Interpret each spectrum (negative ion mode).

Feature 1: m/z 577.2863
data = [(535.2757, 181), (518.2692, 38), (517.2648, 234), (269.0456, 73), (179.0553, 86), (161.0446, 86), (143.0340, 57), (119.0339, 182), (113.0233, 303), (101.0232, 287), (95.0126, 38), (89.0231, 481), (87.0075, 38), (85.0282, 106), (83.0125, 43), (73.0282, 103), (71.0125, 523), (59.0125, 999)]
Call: Ion formula probably C27H45O13-. This spectrum alone may not be enough to confirm it. Energy setting: 27.5.

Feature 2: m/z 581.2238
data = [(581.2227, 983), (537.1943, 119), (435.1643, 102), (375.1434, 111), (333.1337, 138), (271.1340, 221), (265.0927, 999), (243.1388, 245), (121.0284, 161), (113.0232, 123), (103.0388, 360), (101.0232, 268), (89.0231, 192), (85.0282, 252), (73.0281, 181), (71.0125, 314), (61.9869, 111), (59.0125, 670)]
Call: Ion formula probably C28H37O13-. This spectrum alone may not be enough to confirm it. Energy setting: 27.5.

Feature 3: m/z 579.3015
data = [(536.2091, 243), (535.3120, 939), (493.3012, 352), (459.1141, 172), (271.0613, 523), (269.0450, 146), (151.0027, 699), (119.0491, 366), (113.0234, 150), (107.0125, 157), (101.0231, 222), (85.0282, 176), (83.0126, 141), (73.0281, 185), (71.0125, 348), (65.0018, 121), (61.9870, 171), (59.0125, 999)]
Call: Losses from the precursor: CO2 to 535.3120, C3H2O3 to 493.3012. Energy setting: 27.5.

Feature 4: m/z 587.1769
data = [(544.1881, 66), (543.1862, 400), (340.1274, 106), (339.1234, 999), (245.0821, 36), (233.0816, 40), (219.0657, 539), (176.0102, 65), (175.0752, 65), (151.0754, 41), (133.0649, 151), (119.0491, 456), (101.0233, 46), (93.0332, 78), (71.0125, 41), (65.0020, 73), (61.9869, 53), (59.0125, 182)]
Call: Tentatively CC(C)=CCc1c(OC2OC(COC(=O)CC(=O)O)C(O)C(O)C2O)cc(O)c2c1OC(c1ccc(O)cc1)CC2=O or a related isomer (C29H32O13, [M-H]-). Likely class: Flavonoids. Energy setting: 27.5.
Structure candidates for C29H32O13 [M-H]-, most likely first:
- CC(C)=CCc1c(OC2OC(COC(=O)CC(=O)O)C(O)C(O)C2O)cc(O)c2c1OC(c1ccc(O)cc1)CC2=O (0.12)
- not listed (0.88)

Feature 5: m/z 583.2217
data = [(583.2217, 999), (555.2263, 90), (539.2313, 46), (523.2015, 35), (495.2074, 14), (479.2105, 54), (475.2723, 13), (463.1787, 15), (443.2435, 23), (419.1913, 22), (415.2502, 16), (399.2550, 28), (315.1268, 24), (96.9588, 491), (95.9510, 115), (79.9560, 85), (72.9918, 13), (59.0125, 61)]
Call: Likely formula C28H40O11S ([M-H]-, ion C28H39O11S-). Energy setting: 27.5.

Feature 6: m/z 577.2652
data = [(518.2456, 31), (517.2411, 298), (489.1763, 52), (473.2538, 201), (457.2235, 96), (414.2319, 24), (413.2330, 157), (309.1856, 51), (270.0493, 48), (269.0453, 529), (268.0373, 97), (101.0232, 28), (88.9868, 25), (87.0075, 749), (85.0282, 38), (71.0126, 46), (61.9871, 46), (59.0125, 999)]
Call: Ion formula C30H41O11-; adduct and structure open. Energy setting: 27.5.

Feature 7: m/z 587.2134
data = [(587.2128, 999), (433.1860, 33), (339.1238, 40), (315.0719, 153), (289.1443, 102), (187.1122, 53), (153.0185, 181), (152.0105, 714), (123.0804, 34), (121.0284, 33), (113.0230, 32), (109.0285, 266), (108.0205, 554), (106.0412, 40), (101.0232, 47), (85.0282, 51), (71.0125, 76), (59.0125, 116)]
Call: Fragments with one fitting formula: 108.0205 C4H2N3O-, 106.0412 C5H4N3-. Energy setting: 27.5.

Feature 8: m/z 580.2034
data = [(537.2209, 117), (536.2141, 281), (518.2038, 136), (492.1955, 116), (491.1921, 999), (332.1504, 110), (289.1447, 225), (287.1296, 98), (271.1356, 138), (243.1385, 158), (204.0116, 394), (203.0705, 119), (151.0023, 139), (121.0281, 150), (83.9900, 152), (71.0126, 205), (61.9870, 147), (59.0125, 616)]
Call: Losses from the precursor: CO2 to 536.2141. Energy setting: 27.5.

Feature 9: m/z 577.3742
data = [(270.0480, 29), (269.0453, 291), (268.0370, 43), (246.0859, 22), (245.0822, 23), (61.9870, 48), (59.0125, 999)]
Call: Ion formula probably C33H53O8-. Energy setting: 27.5.

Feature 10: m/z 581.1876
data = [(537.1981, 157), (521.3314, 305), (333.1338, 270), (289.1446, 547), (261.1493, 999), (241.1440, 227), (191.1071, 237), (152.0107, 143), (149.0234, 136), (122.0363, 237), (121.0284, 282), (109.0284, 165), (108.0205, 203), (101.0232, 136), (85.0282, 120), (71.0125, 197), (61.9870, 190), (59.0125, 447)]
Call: Losses from the precursor: CO2 to 537.1981. Fragments with one fitting formula: 122.0363 C5H4N3O-, 108.0205 C4H2N3O-. Energy setting: 27.5.

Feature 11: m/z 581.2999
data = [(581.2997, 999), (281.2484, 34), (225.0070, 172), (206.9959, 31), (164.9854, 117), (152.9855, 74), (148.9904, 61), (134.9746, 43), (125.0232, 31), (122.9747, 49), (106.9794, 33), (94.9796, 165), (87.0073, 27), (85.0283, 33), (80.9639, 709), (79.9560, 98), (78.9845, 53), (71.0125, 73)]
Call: Ion formula probably C27H49O11S-. This spectrum alone may not be enough to confirm it. Energy setting: 27.5.

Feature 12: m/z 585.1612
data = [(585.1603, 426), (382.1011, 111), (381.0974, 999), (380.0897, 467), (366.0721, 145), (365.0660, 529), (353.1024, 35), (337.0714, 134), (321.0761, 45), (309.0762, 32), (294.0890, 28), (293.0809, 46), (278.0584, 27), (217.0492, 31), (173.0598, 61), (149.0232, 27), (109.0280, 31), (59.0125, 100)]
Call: Main product ions: 381.0974 C21H17O7-, 337.0714 C19H13O6-. Ion formula probably C29H29O13-. Energy setting: 27.5.

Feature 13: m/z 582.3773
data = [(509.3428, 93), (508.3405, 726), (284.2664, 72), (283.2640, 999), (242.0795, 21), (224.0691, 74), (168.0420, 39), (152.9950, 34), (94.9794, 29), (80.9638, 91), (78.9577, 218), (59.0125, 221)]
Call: Ion formula probably C28H57NO9P-. This spectrum alone may not be enough to confirm it. Energy setting: 27.5.

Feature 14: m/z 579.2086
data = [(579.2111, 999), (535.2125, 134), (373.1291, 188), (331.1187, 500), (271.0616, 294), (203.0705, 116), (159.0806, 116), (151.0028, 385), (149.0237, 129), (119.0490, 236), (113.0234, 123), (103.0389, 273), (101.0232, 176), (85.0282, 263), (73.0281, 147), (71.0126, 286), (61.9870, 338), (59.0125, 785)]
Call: Not annotated. Energy setting: 27.5.

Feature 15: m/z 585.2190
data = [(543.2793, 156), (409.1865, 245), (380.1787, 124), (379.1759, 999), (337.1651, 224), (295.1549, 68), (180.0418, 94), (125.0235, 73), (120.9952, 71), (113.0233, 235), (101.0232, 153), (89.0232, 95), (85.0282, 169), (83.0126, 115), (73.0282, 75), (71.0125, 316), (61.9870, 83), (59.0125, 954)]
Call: Losses from the precursor: C6H8O6 to 409.1865. Energy setting: 27.5.

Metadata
Organism listed for the study: Citrus trifoliata
Instrument: Q Exactive
Data set: Reference metabolome of Citrus trifoliata, several tissues, redundant spectra removed
